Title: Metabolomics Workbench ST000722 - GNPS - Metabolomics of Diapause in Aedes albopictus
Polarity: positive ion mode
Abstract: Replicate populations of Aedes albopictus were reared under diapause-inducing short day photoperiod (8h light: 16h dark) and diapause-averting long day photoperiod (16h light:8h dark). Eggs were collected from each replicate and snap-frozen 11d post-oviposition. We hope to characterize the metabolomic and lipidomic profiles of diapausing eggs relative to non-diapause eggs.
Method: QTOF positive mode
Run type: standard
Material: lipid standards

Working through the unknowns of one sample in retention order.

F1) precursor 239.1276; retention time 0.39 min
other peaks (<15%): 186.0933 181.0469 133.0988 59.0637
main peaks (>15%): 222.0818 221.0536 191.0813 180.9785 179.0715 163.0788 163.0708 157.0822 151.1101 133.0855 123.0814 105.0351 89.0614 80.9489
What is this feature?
Tentative composition C13H19O4+. This spectrum alone may not be enough to confirm it.

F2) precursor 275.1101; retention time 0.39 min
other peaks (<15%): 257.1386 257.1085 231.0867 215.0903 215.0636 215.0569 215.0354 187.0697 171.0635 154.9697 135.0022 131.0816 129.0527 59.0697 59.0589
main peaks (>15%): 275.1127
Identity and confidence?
Mass differences fit C2H4O2 to 215.0903, C6H10O4 to 129.0527. No formula scored well. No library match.

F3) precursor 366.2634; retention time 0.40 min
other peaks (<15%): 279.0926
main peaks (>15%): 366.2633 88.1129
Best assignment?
Fragments with one fitting formula: 88.1129 C5H14N+. Tentative formulas, best first: C21H36NO4+, score 0.76. Top candidate: [M+H]+ of C21H35NO4. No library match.

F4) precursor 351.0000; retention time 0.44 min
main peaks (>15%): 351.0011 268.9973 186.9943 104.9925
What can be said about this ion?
Probably not a sample metabolite as such: salt cluster ion, C8H12O8Na5+. Confidence 0.88.

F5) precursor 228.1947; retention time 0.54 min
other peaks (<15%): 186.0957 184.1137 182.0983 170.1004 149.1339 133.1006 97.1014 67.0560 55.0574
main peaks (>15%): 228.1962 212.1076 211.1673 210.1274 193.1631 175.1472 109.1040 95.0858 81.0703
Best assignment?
Mass differences fit NH3 to 211.1673. Fragments with one fitting formula: 97.1014 C7H13+, 95.0858 C7H11+, 81.0703 C6H9+. No formula scored well. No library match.

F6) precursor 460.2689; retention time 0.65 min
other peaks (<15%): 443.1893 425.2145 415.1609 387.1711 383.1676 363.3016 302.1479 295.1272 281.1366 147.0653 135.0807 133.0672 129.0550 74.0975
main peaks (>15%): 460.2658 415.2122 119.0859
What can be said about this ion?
Tentative composition C26H38NO6+. Confidence 0.59.
Annotated peaks: 460.2658 C26H38NO6+ precursor; 415.2122 C24H31O6+ (loss of C2H7N); 281.1366 C15H21O5+; 135.0807 C9H11O+; 119.0859 C9H11+

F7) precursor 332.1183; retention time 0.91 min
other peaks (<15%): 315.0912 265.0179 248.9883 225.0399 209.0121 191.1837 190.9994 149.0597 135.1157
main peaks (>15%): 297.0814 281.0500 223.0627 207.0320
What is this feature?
Likely siloxane background ion. Confidence 0.95.

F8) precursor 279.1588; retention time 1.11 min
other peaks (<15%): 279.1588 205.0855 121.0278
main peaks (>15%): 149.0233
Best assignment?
Tentatively Dibutyl phthalate, CCCCOC(=O)c1ccccc1C(=O)OCCCC or a related isomer (C16H22O4, [M+H]+). Class: Benzene and substituted derivatives. Confidence 0.52.
Chance of each structure for C16H22O4 [M+H]+: Dibutyl phthalate, CCCCOC(=O)c1ccccc1C(=O)OCCCC 41%; Octyl hydrogen phthalate, CCCCCCCCOC(=O)c1ccccc1C(=O)O 9%; Butyl isobutyl phthalate, CCCCOC(=O)c1ccccc1C(=O)OCC(C)C 9%; Diisobutyl phthalate, CC(C)COC(=O)c1ccccc1C(=O)OCC(C)C 7%; other 34%
Annotated peaks: 279.1588 C16H23O4+ precursor; 205.0855 C12H13O3+ (loss of C4H10O); 149.0233 C8H5O3+; 121.0278 C7H5O2+

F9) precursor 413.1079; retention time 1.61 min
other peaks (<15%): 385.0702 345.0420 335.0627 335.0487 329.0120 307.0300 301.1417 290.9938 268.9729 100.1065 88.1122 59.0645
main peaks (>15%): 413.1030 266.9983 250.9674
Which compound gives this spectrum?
Likely siloxane background ion. Confidence 0.95.

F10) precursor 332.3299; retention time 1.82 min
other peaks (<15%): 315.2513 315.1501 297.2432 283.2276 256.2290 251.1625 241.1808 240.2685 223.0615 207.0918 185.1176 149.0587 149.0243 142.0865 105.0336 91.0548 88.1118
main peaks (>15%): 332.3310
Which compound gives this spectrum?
Tentatively Benzyl-dimethyl-tetradecylammonium, CCCCCCCCCCCCCC[N+](C)(C)Cc1ccccc1 or a related isomer (C23H42N, [M]+).

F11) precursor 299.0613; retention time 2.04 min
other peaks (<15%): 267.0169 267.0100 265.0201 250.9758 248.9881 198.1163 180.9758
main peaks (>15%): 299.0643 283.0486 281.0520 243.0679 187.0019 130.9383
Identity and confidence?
Likely siloxane background ion. Confidence 0.95.

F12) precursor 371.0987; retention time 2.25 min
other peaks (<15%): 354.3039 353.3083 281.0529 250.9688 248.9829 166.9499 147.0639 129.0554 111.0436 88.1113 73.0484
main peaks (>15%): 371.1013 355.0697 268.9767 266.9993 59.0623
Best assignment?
Likely siloxane background ion. Confidence 0.95.

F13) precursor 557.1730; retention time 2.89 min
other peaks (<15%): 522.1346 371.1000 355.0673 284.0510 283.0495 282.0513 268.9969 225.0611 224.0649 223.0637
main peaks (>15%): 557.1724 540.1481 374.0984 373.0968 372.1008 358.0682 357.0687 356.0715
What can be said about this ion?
Mass differences fit NH3 to 540.1481, H2O + NH3 to 522.1346. Tentative formulas, best first: C31H29N2O6S+, score 0.14; C23H33N4O8S2+, score 0.09. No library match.

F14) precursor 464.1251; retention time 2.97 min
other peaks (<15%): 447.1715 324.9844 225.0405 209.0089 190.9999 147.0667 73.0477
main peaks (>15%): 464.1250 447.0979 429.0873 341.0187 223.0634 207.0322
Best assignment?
Likely siloxane background ion. Confidence 0.95.

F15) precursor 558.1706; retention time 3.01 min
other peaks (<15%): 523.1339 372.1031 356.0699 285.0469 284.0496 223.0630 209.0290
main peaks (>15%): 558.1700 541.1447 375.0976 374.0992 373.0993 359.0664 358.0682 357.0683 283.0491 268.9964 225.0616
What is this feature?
Mass differences fit NH3 to 541.1447, H2O + NH3 to 523.1339. No formula scored well. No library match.

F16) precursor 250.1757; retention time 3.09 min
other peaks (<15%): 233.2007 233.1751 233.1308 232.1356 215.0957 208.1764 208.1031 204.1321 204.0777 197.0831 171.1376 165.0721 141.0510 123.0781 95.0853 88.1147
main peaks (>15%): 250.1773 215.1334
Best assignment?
Tentative composition C13H25NNaO2+. Another ion of the same compound would help confirm this.

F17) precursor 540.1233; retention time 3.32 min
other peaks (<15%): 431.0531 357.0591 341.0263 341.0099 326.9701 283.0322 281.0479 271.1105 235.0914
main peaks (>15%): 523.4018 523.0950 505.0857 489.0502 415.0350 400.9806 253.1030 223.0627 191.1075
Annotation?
Mass differences fit H2O + NH3 to 505.0857. No formula scored well. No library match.

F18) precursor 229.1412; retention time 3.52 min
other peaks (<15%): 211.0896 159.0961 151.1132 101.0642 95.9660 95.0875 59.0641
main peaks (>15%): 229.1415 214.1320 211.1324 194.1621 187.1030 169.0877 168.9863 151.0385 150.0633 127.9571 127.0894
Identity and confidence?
Tentative composition C12H21O4+. This spectrum alone may not be enough to confirm it.

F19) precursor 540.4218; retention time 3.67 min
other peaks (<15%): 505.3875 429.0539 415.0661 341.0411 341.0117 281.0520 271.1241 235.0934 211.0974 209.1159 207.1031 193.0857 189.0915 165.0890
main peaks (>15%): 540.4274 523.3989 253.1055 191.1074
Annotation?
Tentative composition C31H58NO6+. Confidence 0.69.
Annotated peaks: 540.4274 C31H58NO6+ precursor; 523.3989 C31H55O6+ (loss of NH3); 505.3875 C31H53O5+ (loss of H2O + NH3); 253.1055 C13H17O5+; 211.0974 C11H15O4+; 209.1159 C12H17O3+; 193.0857 C11H13O3+; 191.1074 C12H15O2+; 189.0915 C12H13O2+

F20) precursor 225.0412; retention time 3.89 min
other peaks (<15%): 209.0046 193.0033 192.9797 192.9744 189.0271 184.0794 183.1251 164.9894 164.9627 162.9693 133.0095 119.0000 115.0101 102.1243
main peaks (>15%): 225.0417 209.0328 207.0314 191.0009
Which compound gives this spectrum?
Likely siloxane background ion. Confidence 0.95.

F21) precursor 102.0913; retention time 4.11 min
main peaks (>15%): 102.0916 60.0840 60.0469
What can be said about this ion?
Tentative composition C5H12NO+.

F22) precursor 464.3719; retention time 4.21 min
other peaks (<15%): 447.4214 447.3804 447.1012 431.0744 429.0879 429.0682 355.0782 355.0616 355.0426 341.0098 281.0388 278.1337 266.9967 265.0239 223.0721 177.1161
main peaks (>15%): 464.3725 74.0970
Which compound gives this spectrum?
Tentative composition C28H50NO4+.

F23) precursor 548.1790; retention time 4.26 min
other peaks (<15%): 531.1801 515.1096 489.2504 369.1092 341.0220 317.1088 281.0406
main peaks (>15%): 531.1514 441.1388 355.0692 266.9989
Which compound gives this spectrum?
Likely siloxane background ion. Confidence 0.95.

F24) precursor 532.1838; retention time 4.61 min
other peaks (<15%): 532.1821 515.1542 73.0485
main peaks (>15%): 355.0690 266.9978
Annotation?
Likely siloxane background ion. Confidence 0.95.

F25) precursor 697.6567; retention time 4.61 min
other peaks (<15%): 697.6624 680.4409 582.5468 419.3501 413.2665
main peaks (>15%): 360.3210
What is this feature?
Tentative composition C44H86N2NaO2+. Confidence 0.76.
Annotated peaks: 697.6624 C44H86N2NaO2+ precursor; 360.3210 C22H43NNaO+
